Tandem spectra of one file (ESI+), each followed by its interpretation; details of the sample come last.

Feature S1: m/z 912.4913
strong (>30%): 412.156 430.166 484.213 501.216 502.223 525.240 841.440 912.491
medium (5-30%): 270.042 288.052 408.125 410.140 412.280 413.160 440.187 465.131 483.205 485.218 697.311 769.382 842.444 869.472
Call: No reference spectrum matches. No formula scored well. Observed at 11.9 min.

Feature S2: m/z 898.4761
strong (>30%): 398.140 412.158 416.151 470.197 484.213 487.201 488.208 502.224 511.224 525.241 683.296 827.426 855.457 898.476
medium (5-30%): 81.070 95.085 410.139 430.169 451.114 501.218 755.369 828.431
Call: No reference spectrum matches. No formula scored well. Low-mass fragments fit 95.085 C7H11+, 81.070 C6H9+. Observed at 11.9 min.

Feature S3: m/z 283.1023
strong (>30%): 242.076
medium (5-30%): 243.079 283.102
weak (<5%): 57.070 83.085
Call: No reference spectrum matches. Formula candidates: C14H20ClN2S+ 0.59. If right, neutral C14H19ClN2S, [M+H]+. Observed at 11.9 min.

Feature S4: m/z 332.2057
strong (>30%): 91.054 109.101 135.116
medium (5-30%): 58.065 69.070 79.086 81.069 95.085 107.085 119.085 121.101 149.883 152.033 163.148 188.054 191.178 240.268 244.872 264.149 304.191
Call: Best ion formula, uncertain: C16H30NO6+. Observed at 11.9 min.

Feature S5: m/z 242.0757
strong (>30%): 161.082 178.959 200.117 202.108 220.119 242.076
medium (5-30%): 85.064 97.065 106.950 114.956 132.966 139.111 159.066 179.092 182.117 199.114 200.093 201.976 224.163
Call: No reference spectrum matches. No formula scored well. Low-mass fragments fit 85.064 C5H9O+. Observed at 12.0 min.

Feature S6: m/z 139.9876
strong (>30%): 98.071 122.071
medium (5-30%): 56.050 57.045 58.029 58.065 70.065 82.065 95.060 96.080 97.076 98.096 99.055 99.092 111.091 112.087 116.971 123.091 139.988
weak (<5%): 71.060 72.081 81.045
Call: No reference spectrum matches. No formula scored well. Observed at 12.0 min.

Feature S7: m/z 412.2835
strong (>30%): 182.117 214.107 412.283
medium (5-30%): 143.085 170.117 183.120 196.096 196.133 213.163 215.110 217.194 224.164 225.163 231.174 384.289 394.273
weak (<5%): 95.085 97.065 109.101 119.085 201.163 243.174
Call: Ion formula C26H38NO3+; adduct and structure open. Likely class: Prenol lipids. Observed at 12.0 min.

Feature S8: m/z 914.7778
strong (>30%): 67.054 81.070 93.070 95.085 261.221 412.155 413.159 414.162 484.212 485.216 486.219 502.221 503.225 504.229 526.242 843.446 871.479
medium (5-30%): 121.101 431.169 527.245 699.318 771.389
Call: Ion formula C57H104NO7+; adduct and structure open. Observed at 12.0 min.

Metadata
Acquired on: Q Exactive
Run type: blank
Method: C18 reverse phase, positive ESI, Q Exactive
Project: Chemical and Genetic Fungal Diversity
Tags: LCMS, ALTERNARIA
